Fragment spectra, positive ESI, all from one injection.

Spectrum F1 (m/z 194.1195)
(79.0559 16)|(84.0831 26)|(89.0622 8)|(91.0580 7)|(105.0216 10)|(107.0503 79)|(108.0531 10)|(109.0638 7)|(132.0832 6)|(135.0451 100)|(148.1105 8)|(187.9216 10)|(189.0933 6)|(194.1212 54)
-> Assigned ions: 135.0451 C8H7O2+, 132.0832 C9H10N+, 107.0503 C7H7O+, 84.0831 C5H10N+, 79.0559 C6H7+. Ion C11H16NO2+, likely [M+H]+ of C11H15NO2; structure open. Estimated probability 0.83. RT 132 s.

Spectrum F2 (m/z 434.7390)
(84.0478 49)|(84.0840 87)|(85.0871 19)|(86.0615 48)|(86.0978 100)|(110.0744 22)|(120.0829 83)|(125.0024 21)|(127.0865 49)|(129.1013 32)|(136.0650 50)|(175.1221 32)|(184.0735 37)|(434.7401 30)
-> Low-mass fragments fit 86.0978 C5H12N+, 86.0615 C4H8NO+. RT 136 s.

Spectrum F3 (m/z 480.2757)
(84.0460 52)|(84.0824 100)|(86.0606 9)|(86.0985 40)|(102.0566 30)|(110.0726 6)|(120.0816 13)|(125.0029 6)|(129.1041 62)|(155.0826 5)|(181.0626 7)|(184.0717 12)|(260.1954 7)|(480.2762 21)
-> Low-mass fragments fit 86.0985 C5H12N+, 84.0824 C5H10N+, 84.0460 C4H6NO+. Often a marker: 84.0824 (lysine or pipecolate immonium), 84.0460 (glutamate or glutamine fragment); isomers are possible. RT 138 s.

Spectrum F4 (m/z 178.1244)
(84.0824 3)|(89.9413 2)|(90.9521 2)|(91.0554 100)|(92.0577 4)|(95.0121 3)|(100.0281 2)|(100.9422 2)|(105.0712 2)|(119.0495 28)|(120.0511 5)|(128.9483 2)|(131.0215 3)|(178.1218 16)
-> The ion is C11H16NO+. A better scan would help confirm this. Estimated probability 0.93. RT 133 s.
Candidates for C11H16NO [M]+, with the chance of each: (2-formylphenyl)methyl-trimethylazanium, C[N+](C)(C)Cc1ccccc1C=O 0.31; (4-formylphenyl)methyl-trimethylazanium, C[N+](C)(C)Cc1ccc(C=O)cc1 0.20; trimethyl-(2-oxo-1-phenylethyl)azanium, C[N+](C)(C)C(C=O)c1ccccc1 0.04; trimethyl(phenacyl)azanium, C[N+](C)(C)CC(=O)c1ccccc1 0.04; not listed 0.41

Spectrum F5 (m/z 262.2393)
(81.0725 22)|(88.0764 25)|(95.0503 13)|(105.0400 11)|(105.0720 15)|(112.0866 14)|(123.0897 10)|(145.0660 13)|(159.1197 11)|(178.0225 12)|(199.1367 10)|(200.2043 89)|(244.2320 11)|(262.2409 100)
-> Candidate ion formulas, none certain: C14H32NO3+ 0.27. Losses from the precursor: H2O to 244.2320. Low-mass fragments fit 88.0764 C4H10NO+. RT 145 s.

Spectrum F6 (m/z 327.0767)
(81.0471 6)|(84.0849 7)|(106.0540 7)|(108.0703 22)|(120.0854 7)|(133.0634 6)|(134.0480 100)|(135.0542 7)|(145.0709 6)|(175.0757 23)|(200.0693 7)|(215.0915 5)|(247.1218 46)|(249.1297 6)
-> Candidate ion formulas, none certain: C12H15N4O5S+ 0.17. Losses from the precursor: SO3 to 247.1218. Low-mass fragments fit 81.0471 C4H5N2+. RT 138 s.

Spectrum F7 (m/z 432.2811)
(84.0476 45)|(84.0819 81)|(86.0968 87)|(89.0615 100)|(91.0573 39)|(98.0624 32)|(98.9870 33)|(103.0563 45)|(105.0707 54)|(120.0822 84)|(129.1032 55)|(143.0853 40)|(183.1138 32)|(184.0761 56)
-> Low-mass fragments fit 120.0822 C8H10N+, 89.0615 C4H9O2+, 86.0968 C5H12N+. Often a marker: 120.0822 (phenylalanine immonium), 89.0615 (polyethylene glycol unit); isomers are possible. RT 139 s.

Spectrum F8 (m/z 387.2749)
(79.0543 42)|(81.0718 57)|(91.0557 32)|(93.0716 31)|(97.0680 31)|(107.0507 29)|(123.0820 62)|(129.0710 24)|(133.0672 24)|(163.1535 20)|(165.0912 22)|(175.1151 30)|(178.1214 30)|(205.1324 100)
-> Tentative composition C20H36N4NaO2+. A better scan would help confirm this. Estimated probability 0.80. RT 151 s.

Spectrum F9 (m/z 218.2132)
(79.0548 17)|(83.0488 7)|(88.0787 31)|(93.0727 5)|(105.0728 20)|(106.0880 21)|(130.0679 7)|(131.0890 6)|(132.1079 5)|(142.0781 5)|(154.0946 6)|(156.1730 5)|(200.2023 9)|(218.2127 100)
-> Low-mass fragments fit 106.0880 C4H12NO2+. RT 143 s.

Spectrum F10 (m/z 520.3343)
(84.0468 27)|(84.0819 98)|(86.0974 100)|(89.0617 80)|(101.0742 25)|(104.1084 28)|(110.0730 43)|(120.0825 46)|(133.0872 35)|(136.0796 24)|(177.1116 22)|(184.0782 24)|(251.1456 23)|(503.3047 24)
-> Main product ions: 251.1456 C18H19O+, 184.0782 C12H10NO+, 133.0872 C6H13O3+, 89.0617 C4H9O2+. Tentative composition C22H50NO12+. Estimated probability 0.63. RT 140 s.

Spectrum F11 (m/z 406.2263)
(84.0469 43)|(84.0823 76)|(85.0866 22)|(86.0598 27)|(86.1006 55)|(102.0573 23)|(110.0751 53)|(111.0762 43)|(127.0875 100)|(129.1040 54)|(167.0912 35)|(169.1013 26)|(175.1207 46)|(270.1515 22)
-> Low-mass fragments fit 102.0573 C4H8NO2+, 86.0598 C4H8NO+, 84.0823 C5H10N+. Often a marker: 84.0823 (lysine or pipecolate immonium); isomers are possible. RT 134 s.

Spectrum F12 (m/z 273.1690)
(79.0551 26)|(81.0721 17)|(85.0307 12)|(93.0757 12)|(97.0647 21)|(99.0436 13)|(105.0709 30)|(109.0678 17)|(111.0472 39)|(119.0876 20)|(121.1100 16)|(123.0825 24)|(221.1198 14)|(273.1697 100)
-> Low-mass fragments fit 85.0307 C4H5O2+, 81.0721 C6H9+, 79.0551 C6H7+. RT 144 s.

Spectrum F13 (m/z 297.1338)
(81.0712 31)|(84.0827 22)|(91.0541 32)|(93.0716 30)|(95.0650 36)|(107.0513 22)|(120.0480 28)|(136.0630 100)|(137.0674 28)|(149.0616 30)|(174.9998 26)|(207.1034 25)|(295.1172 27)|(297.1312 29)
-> Low-mass fragments fit 93.0716 C7H9+, 84.0827 C5H10N+, 81.0712 C6H9+. Often a marker: 84.0827 (lysine or pipecolate immonium); isomers are possible. RT 140 s.

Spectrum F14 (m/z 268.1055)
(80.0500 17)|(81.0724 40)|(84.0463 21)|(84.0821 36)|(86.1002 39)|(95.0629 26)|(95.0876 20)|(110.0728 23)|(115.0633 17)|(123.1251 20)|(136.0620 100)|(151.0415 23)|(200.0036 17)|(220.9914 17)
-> The ion is C10H14N5O4+. A better scan would help confirm this. RT 133 s.

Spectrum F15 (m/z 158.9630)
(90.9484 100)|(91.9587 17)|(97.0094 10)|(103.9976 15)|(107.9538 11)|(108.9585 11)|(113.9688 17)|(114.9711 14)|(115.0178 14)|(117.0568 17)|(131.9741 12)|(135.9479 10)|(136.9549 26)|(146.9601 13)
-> Reads as inorganic or metal-containing ion. A better scan would help confirm this. Estimated probability 0.78. RT 121 s.

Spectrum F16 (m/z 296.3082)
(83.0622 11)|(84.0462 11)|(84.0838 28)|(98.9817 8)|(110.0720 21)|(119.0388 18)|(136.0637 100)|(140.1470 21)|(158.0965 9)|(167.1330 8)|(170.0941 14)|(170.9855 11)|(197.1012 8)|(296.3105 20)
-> Low-mass fragments fit 84.0462 C4H6NO+, 83.0622 C4H7N2+. RT 132 s.

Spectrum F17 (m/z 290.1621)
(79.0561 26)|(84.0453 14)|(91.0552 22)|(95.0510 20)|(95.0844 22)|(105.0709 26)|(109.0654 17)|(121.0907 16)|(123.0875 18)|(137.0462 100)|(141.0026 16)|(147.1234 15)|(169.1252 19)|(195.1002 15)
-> Tentative composition C13H24NO6+. A better scan would help confirm this. Estimated probability 0.65. RT 142 s.

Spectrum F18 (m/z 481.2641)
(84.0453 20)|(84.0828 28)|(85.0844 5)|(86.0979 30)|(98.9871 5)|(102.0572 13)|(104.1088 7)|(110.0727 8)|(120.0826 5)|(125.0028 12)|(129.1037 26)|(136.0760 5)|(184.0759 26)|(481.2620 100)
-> Low-mass fragments fit 102.0572 C4H8NO2+, 86.0979 C5H12N+, 84.0828 C5H10N+. Often a marker: 84.0828 (lysine or pipecolate immonium); isomers are possible. RT 139 s.

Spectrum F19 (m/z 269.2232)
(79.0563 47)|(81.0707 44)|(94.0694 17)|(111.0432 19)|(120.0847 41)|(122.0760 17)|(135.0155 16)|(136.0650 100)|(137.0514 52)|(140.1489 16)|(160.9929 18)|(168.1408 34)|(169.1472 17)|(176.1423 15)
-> Low-mass fragments fit 79.0563 C6H7+. RT 137 s.

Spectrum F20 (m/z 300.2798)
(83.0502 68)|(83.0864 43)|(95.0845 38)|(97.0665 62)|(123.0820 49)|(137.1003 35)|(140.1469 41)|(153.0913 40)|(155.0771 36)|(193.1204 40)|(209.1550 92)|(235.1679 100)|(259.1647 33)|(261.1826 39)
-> Low-mass fragments fit 83.0864 C6H11+. RT 146 s.

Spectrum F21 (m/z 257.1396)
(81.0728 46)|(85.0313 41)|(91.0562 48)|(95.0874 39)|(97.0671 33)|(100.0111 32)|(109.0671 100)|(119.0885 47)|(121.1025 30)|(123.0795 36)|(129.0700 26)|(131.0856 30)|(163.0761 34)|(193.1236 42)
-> Losses from the precursor: CH2O2 + H2O to 193.1236, C6H10O5 to 95.0874. Low-mass fragments fit 109.0671 C7H9O+, 97.0671 C6H9O+, 95.0874 C7H11+. RT 145 s.

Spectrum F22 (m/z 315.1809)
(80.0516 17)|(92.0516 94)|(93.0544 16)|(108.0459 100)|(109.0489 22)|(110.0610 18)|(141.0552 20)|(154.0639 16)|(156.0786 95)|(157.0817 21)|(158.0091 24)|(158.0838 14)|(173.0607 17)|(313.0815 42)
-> Low-mass fragments fit 80.0516 C5H6N+. RT 147 s.

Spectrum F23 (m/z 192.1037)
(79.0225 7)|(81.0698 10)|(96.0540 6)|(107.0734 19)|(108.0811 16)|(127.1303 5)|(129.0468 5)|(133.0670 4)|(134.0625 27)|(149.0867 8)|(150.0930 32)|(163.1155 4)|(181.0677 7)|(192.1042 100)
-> Fragments: 150.0930 C9H12NO+, 134.0625 C8H8NO+, 108.0811 C7H10N+. Tentative composition C11H14NO2+. Estimated probability 0.79. RT 143 s.

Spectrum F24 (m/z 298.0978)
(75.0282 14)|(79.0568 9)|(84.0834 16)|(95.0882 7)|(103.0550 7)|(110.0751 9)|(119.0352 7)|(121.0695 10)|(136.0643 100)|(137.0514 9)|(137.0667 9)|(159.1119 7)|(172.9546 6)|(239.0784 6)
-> Fragments: 121.0695 C5H13OS+, 119.0352 C5H3N4+, 103.0550 C8H7+, 75.0282 C3H7S+. [M+H]+ of C11H15N5O3S; a weak lead is 5'-methylthioadenosine, CSCC1OC(n2cnc3c(N)ncnc32)C(O)C1O or something close to it. Class: 5'-deoxyribonucleosides. Estimated probability 0.68. RT 138 s.
Candidates for C11H15N5O3S [M+H]+, with the chance of each: 5'-methylthioadenosine, CSCC1OC(n2cnc3c(N)ncnc32)C(O)C1O 0.45; CSC1C(O)C(CO)OC1n1cnc2c(N)ncnc21 0.05; not listed 0.50

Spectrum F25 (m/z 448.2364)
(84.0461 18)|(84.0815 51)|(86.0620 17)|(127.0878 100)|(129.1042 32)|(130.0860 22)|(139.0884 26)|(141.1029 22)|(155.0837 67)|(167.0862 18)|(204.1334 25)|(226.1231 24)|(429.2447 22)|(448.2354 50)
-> Low-mass fragments fit 86.0620 C4H8NO+, 84.0815 C5H10N+, 84.0461 C4H6NO+. Often a marker: 84.0815 (lysine or pipecolate immonium), 84.0461 (glutamate or glutamine fragment); isomers are possible. RT 132 s.

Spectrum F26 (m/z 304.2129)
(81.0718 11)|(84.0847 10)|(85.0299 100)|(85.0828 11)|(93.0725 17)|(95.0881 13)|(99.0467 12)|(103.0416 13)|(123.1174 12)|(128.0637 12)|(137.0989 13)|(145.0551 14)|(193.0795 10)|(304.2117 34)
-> The ion is C15H30NO5+. Class: Fatty Acyls. A better scan would help confirm this. Estimated probability 0.93. RT 141 s.

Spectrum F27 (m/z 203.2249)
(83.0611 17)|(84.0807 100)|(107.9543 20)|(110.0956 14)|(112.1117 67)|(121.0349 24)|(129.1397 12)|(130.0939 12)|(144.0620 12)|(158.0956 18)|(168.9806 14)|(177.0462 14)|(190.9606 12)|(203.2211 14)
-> The ion is C10H27N4+. A better scan would help confirm this. Much of the strong signal is not assigned to this ion. RT 134 s.

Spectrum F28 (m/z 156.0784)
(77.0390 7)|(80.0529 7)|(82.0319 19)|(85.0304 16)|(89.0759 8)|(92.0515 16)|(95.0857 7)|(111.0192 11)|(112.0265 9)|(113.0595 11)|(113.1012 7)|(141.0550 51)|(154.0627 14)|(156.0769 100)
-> The ion is C6H10N3O2+. A better scan would help confirm this. RT 148 s.

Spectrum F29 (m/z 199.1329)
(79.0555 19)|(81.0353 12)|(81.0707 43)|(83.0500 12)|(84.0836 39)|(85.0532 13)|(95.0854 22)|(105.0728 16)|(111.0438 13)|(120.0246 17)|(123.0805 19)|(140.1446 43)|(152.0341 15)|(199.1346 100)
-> Fragments: 95.0854 C7H11+, 81.0707 C6H9+, 79.0555 C6H7+. Tentative composition C11H19O3+. RT 148 s.

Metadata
Organism or sample type: Mus musculus
Acquired on: maXis
Study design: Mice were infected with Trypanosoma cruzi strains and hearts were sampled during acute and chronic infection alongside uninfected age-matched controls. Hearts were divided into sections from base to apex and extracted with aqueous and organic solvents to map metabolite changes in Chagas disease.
Health: uninfected control
Material: heart tissue
Study: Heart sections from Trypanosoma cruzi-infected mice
